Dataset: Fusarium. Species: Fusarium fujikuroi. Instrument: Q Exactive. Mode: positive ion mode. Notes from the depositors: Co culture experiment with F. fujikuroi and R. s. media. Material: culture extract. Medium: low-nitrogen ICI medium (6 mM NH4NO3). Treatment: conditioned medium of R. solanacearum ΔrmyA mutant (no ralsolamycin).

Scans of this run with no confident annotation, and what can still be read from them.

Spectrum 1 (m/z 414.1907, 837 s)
ions = [(73.0294, 23, "C3H5O2+"), (76.0401, 22, "C2H6NO2+"), (89.0606, 53), (100.1130, 32, "C6H14N+"), (107.0861, 23, "C8H11+"), (121.1018, 29, "C9H13+"), (133.0865, 24), (149.1327, 29, "C11H17+"), (158.0813, 27, "C7H12NO3+"), (159.1169, 22, "C12H15+"), (170.0446, 20, "C7H8NO4+"), (183.1171, 20, "C14H15+"), (185.1327, 46, "C14H17+"), (211.1118, 69, "C15H15O+"), (213.1275, 80, "C15H17O+"), (239.1068, 85, "C16H15O2+"), (241.1220, 29), (271.1326, 21), (318.1506, 24, "C21H20NO2+"), (319.2418, 23), (327.0496, 31), (336.1594, 60, "C21H22NO3+"), (337.2521, 56), (338.2555, 35), (354.1700, 22, "C21H24NO4+"), (364.1551, 25, "C22H22NO4+"), (412.1111, 100), (412.2791, 41)]
ID: C23H28NO6+; most likely C23H27NO6 as [M+H]+. No structure assigned.

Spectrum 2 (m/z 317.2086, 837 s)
ions = [(55.0555, 4), (69.0708, 7, "C5H9+"), (71.0864, 5, "C5H11+"), (73.0657, 6, "C4H9O+"), (81.0707, 14, "C6H9+"), (83.0497, 5, "C5H7O+"), (83.0862, 13, "C6H11+"), (87.0448, 12, "C4H7O2+"), (97.0657, 5, "C6H9O+"), (97.1018, 17, "C7H13+"), (101.0603, 20, "C5H9O2+"), (102.0919, 19), (105.0704, 17, "C8H9+"), (107.0861, 6, "C8H11+"), (109.1017, 13, "C8H13+"), (111.0446, 13, "C6H7O2+"), (115.0757, 7, "C6H11O2+"), (123.1172, 7, "C9H15+"), (129.0549, 24, "C6H9O3+"), (135.1168, 6, "C10H15+"), (207.0651, 5), (213.1277, 5), (233.0819, 4), (253.1944, 6), (271.2072, 24), (272.2101, 6), (299.2005, 5, "C18H28NaO2+"), (317.2092, 100, "C18H30NaO3+ precursor")]
ID: Ion formula probably C18H30NaO3+.
Ranked candidates for C18H30O3 [M+Na]+: juvenile hormone I, CCC(=CCCC(C)=CC(=O)OC)CCC1OC1(C)CC 0.15; something else 0.85

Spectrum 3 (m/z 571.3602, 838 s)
ions = [(86.0608, 6), (89.0605, 4), (100.1129, 7), (101.0604, 2, "C5H9O2+"), (105.0705, 4, "C8H9+"), (115.0758, 6, "C6H11O2+"), (170.0449, 4), (185.1328, 3, "C14H17+"), (211.1121, 7, "C15H15O+"), (213.1280, 7, "C15H17O+"), (229.0803, 3), (239.1065, 8, "C16H15O2+"), (275.1438, 2, "C20H19O+"), (293.1539, 3, "C20H21O2+"), (306.1472, 3, "C17H22O5+•"), (318.1501, 5), (319.1291, 4), (336.1595, 10, "C18H24O6+•"), (337.1402, 4), (346.1447, 3), (347.1301, 2), (364.1529, 4), (428.3256, 3), (483.3080, 4, "C28H44NaO5+"), (485.3242, 19, "C28H46NaO5+"), (500.2314, 2), (501.2278, 4), (571.3613, 100, "C32H52NaO7+ precursor")]
ID: C32H52NaO7+; most likely C32H52O7 as [M+Na]+. No structure assigned.

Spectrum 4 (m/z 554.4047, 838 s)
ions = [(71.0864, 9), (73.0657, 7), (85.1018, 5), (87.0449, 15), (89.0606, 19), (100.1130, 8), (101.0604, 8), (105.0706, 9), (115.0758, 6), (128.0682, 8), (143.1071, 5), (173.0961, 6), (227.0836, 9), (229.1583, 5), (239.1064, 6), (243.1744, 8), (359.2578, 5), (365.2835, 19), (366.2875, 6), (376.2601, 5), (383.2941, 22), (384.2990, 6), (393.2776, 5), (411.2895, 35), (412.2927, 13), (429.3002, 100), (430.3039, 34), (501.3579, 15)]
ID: C31H56NO7+; most likely C31H52O7 as [M+NH4]+. No structure assigned. Some main peaks are unassigned, so the spectrum may be mixed.

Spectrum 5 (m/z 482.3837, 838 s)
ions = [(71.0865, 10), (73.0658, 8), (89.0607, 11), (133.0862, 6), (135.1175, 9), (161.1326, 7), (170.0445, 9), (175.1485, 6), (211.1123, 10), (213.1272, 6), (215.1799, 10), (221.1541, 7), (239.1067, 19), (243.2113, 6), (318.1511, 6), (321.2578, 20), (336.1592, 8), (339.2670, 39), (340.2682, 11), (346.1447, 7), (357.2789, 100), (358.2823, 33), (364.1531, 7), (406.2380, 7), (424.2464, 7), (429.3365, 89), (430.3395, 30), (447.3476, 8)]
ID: Ion formula C28H52NO5+; adduct and structure open. Some main peaks are unassigned, so the spectrum may be mixed.

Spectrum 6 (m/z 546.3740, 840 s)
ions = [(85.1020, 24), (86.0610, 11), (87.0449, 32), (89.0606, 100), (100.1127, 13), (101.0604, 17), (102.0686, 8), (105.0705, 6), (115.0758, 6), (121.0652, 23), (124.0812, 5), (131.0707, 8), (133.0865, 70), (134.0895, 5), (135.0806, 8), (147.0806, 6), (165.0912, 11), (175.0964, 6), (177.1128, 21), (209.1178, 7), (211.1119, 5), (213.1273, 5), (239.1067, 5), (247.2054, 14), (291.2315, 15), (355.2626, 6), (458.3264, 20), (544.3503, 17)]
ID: By mass alone: 133.0865 C6H13O3+, 131.0707 C6H11O3+, 121.0652 C8H9O+, 115.0758 C6H11O2+, 105.0705 C8H9+, 101.0604 C5H9O2+, 100.1127 C6H14N+, 89.0606 C4H9O2+, 87.0449 C4H7O2+, 86.0610 C4H8NO+, 85.1020 C6H13+. Often a marker: 133.0865 (polyethylene glycol unit), 89.0606 (polyethylene glycol unit); isomers are possible. Formula candidates: C27H52N3O8+, score 0.20.

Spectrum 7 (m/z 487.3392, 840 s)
ions = [(57.0710, 20, "C4H9+"), (71.0866, 3, "C5H11+"), (73.0293, 4, "C3H5O2+"), (87.0449, 5, "C4H7O2+"), (89.0606, 65), (100.1126, 5), (115.0758, 3, "C6H11O2+"), (117.0551, 3, "C5H9O3+"), (121.0653, 23, "C8H9O+"), (132.1023, 3), (133.0864, 43), (147.0807, 6, "C10H11O+"), (154.0499, 4), (159.1170, 2), (165.0912, 29, "C10H13O2+"), (177.1126, 10), (185.1332, 3, "C14H17+"), (196.0608, 12), (209.1175, 12, "C12H17O3+"), (213.1275, 6, "C15H17O+"), (233.1901, 17, "C16H25O+"), (241.1222, 5, "C16H17O2+"), (277.2164, 26, "C18H29O2+"), (278.2201, 3), (320.1644, 3), (359.2058, 12), (360.2091, 3), (487.3394, 100, "C28H48NaO5+ precursor")]
ID: [M+Na]+ of C28H48O5; a weak lead is CCC(O)COC(=O)CCC(C)C1CCC2C3CCC4CC(O)CCC4(C)C3CC(O)C12C or something close to it. Likely class: Steroids and steroid derivatives. This ion alone may not settle the call.

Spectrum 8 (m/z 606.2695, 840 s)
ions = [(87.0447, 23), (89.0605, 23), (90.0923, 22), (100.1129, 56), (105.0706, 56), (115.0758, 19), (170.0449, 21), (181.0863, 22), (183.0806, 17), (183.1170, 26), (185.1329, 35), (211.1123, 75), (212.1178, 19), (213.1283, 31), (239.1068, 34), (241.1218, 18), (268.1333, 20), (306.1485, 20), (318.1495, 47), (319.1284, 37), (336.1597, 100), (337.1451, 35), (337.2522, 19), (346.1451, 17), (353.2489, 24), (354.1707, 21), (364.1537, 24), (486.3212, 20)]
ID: By mass alone: 115.0758 C6H11O2+, 105.0706 C8H9+, 100.1129 C6H14N+, 90.0923 C4H12NO+, 89.0605 C4H9O2+, 87.0447 C4H7O2+. Often a marker: 89.0605 (polyethylene glycol unit); isomers are possible. Formula candidates: C34H40NO9+, score 0.44.

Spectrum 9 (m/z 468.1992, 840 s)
ions = [(71.0864, 9, "C5H11+"), (72.0819, 10, "C4H10N+"), (85.1020, 5, "C6H13+"), (87.0448, 8, "C4H7O2+"), (89.0605, 21), (90.0918, 5, "C4H12NO+"), (100.1130, 12, "C6H14N+"), (101.0602, 9, "C5H9O2+"), (105.0705, 12, "C8H9+"), (115.0758, 17, "C6H11O2+"), (133.0862, 8), (154.0477, 21, "C5H9NNaO3+"), (183.0812, 7, "C13H11O+"), (211.1131, 13, "C15H15O+"), (213.1274, 7, "C15H17O+"), (239.1074, 12, "C16H15O2+"), (293.1516, 6, "C18H22NaO2+"), (311.1625, 8, "C18H24NaO3+"), (318.1500, 10, "C21H20NO2+"), (336.1592, 15, "C19H23NNaO3+"), (337.1412, 100, "C19H22NaO4+"), (338.1446, 23), (346.1450, 10, "C22H20NO3+"), (355.2641, 9), (380.3880, 16), (392.2227, 13), (410.2316, 7), (451.4619, 14)]
ID: C24H31NNaO7+; most likely C24H31NO7 as [M+Na]+. No structure assigned.

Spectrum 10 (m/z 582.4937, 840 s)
ions = [(57.0710, 35, "C4H9+"), (59.0501, 12, "C3H7O+"), (71.0866, 39, "C5H11+"), (73.0296, 5, "C3H5O2+"), (73.0657, 13, "C4H9O+"), (83.0865, 7, "C6H11+"), (85.1019, 33, "C6H13+"), (87.0449, 49, "C4H7O2+"), (89.0606, 100), (100.1128, 21), (105.0705, 8, "C8H9+"), (115.0757, 11, "C6H11O2+"), (121.0650, 9, "C8H9O+"), (131.1073, 9, "C7H15O2+"), (133.0867, 13), (135.0807, 15, "C9H11O+"), (170.0793, 17), (173.0957, 4, "C12H13O+"), (177.1127, 8), (227.0832, 12), (265.1813, 7, "C16H25O3+"), (267.1349, 8), (335.2356, 7), (337.1411, 10), (353.2468, 7), (457.2954, 7), (468.3177, 4), (542.3457, 17)]
ID: Ion formula probably C31H68NO8+.

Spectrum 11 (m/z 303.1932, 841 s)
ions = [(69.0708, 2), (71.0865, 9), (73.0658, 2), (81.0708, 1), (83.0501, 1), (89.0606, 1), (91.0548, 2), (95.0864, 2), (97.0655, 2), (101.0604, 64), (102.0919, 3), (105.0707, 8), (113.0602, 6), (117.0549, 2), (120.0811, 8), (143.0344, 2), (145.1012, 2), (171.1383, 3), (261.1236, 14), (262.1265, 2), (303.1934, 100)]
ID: By mass alone: 113.0602 C6H9O2+, 105.0707 C8H9+, 102.0919 C5H12NO+, 101.0604 C5H9O2+.

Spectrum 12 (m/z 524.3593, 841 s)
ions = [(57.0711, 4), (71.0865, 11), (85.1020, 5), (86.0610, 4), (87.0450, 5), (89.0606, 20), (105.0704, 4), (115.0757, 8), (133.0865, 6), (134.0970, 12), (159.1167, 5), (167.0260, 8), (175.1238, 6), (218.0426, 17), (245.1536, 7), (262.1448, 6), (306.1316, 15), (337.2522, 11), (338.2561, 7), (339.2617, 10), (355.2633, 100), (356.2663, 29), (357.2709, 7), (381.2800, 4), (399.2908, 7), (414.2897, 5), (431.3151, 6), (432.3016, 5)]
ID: Ion formula probably C29H50NO7+. Some main peaks are unassigned, so the spectrum may be mixed.

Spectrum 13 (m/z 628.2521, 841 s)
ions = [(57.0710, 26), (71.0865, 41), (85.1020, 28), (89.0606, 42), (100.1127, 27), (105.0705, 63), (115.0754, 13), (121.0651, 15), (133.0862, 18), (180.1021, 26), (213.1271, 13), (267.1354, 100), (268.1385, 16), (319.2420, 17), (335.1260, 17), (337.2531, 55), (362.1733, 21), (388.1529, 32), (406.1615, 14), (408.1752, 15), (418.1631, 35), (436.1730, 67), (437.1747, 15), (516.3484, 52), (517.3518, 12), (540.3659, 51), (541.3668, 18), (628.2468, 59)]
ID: By mass alone: 133.0862 C6H13O3+, 121.0651 C8H9O+, 105.0705 C8H9+, 100.1127 C6H14N+, 89.0606 C4H9O2+, 85.1020 C6H13+. Often a marker: 133.0862 (polyethylene glycol unit), 89.0606 (polyethylene glycol unit); isomers are possible.

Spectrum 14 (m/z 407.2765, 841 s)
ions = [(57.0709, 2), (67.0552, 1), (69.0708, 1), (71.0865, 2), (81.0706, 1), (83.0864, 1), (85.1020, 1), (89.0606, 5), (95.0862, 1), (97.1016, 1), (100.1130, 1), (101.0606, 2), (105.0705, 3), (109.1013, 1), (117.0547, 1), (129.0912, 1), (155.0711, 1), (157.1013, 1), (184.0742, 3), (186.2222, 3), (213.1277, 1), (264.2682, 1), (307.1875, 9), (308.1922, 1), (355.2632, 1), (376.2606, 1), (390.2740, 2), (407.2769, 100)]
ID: By mass alone: 157.1013 C12H13+, 155.0711 C8H11O3+, 129.0912 C7H13O2+, 117.0547 C5H9O3+, 109.1013 C8H13+, 105.0705 C8H9+, 101.0606 C5H9O2+, 100.1130 C6H14N+, 97.1016 C7H13+, 95.0862 C7H11+, 89.0606 C4H9O2+, 85.1020 C6H13+, 83.0864 C6H11+, 81.0706 C6H9+, 69.0708 C5H9+. Often a marker: 89.0606 (polyethylene glycol unit); isomers are possible.

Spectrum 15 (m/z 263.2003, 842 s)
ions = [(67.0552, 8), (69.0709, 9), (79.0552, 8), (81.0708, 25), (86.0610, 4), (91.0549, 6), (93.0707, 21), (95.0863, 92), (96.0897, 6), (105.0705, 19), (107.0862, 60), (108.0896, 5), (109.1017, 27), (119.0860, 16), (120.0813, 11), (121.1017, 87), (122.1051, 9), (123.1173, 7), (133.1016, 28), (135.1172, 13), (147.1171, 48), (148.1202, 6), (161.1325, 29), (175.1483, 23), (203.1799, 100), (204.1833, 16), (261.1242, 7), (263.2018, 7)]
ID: Neutral losses: C2H4O2 to 203.1799. Formula candidates: C17H27O2+, score 0.83. Assuming C17H27O2+: peaks explained: 203.1799 C15H23+, 175.1483 C13H19+, 161.1325 C12H17+, 147.1171 C11H15+, 135.1172 C10H15+, 133.1016 C10H13+, 123.1173 C9H15+, 121.1017 C9H13+, 119.0860 C9H11+, 109.1017 C8H13+, 107.0862 C8H11+, 105.0705 C8H9+, 95.0863 C7H11+, 93.0707 C7H9+, 91.0549 C7H7+, 81.0708 C6H9+, 79.0552 C6H7+, 69.0709 C5H9+, 67.0552 C5H7+. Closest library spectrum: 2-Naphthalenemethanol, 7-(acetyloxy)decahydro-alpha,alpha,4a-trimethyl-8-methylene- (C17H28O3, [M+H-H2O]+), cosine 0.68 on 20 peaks; too weak to name it.
